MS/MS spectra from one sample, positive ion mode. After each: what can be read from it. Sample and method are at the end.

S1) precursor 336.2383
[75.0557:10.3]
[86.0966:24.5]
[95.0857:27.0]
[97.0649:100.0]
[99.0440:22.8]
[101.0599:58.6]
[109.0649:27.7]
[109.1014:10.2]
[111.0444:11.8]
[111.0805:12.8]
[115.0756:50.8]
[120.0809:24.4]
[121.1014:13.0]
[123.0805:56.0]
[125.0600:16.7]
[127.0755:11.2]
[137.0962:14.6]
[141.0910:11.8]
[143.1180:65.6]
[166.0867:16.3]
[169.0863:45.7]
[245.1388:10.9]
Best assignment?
Ion formula probably C16H34NO6+. Estimated probability 0.78. RT = 4.2 min.
Annotated peaks: 169.0863 C9H13O3+ (C7H21NO3 lost); 166.0867 C9H12NO2+ (C7H22O4 lost); 141.0910 C8H13O2+ (C8H21NO4 lost); 127.0755 C7H11O2+; 125.0600 C7H9O2+; 115.0756 C6H11O2+; 111.0805 C7H11O+; 111.0444 C6H7O2+; 109.1014 C8H13+; 109.0649 C7H9O+; 101.0599 C5H9O2+; 99.0440 C5H7O2+; 97.0649 C6H9O+; 95.0857 C7H11+

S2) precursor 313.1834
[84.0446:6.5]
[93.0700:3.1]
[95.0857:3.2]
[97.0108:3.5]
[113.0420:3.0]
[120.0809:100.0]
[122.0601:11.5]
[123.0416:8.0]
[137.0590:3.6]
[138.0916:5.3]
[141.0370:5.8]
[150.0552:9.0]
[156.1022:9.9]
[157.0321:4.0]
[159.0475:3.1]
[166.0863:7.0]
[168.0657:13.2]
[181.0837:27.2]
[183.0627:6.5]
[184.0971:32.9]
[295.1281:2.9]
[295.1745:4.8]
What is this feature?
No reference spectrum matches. No confident formula. By mass alone: 156.1022 C8H14NO2+, 84.0446 C4H6NO+. RT = 4.2 min

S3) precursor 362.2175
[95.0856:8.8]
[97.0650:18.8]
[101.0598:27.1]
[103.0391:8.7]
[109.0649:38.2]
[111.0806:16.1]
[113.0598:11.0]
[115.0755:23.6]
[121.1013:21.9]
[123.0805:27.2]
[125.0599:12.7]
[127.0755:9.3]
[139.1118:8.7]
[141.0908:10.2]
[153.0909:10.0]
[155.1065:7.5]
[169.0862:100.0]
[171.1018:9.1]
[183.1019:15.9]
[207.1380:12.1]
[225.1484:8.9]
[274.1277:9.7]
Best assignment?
C17H32NO7+; most likely C17H28O7 as [M+NH4]+. No structure assigned. Estimated probability 0.77. RT = 4.2 min.
Annotated peaks: 225.1484 C13H21O3+ (C4H11NO4 lost); 183.1019 C10H15O3+ (C7H17NO4 lost); 171.1018 C9H15O3+ (C8H17NO4 lost); 169.0862 C9H13O3+ (C8H19NO4 lost); 155.1065 C9H15O2+; 153.0909 C9H13O2+; 141.0908 C8H13O2+; 139.1118 C9H15O+; 127.0755 C7H11O2+; 125.0599 C7H9O2+; 115.0755 C6H11O2+; 113.0598 C6H9O2+; 111.0806 C7H11O+; 109.0649 C7H9O+; 103.0391 C4H7O3+; 101.0598 C5H9O2+; 97.0650 C6H9O+; 95.0856 C7H11+

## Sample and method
Organism or sample type: Pseudo-nitzschia cuspidata
Mass spectrometer: Q Exactive
Study design: Cultures of the diatom Pseudo-nitzschia cuspidata treated with jasmonic acid were analysed by LC-MS on a Q Exactive, alongside domoic acid and related standards, blanks and QC runs.
Sample metadata: treatment: jasmonic acid; method: Q Exactive
Project: 220420 PcuspJA EnvMetabOrbi
Repository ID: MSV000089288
